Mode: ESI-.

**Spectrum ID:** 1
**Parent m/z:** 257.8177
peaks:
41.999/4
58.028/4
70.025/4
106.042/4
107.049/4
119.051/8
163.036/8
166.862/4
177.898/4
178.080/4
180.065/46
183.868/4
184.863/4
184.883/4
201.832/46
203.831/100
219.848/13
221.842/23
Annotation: Reads as inorganic or metal-containing ion. A better scan would help confirm this. (p = 0.77). It comes off at 224 s.

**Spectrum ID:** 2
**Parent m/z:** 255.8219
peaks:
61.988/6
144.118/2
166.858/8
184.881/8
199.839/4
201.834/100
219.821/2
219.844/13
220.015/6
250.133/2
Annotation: Reads as inorganic or metal-containing ion. (p = 0.80) The spectrum may be mixed. It comes off at 224 s.

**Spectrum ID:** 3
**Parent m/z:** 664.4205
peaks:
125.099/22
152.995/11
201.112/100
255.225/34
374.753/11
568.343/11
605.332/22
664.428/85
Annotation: Tentative formulas, best first: C33H63NO10P-, score 0.53. Top candidate: [M-H]- of C33H64NO10P. If C33H63NO10P-: fragments: 568.343 C30H51NO7P-, 201.112 C10H17O4-, 152.995 C3H6O5P-, 125.099 C8H13O-. It comes off at 226 s.

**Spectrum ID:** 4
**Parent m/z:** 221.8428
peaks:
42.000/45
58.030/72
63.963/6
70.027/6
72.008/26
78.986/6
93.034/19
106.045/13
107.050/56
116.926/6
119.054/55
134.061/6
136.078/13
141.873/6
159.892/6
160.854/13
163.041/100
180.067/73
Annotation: No confident match or formula. The spectrum may be mixed. It comes off at 224 s.

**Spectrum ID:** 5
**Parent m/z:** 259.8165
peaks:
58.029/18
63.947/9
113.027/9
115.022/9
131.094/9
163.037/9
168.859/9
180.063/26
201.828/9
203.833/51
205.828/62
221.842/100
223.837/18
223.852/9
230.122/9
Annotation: Reads as inorganic or metal-containing ion. (p = 0.65) The spectrum may be mixed. It comes off at 225 s.

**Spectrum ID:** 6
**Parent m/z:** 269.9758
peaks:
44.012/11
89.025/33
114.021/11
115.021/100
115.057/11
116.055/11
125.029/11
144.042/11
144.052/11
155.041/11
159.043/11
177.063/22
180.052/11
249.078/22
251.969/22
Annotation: No confident match or formula. It comes off at 229 s.

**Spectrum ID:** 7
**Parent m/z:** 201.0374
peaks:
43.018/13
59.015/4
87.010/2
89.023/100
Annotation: By mass alone: 89.023 C3H5O3-, 43.018 C2H3O-. It comes off at 228 s.

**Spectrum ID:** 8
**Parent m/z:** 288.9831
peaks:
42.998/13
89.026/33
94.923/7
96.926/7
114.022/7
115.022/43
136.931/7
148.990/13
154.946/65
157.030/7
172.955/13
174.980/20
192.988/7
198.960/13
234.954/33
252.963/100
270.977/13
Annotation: Reads as inorganic or metal-containing ion. (p = 0.65). It comes off at 227 s.

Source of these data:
Sample origin: Homo sapiens
Acquired on: ABI Sciex 6600 TripleTOF
Material: Cultured cells
Strain: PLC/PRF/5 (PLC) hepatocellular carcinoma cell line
Genotype: wild type
This injection: chromatography: HILIC; ACQUITY UPLC BEH Amide (100 x 2.1mm,1.7um)
Dataset: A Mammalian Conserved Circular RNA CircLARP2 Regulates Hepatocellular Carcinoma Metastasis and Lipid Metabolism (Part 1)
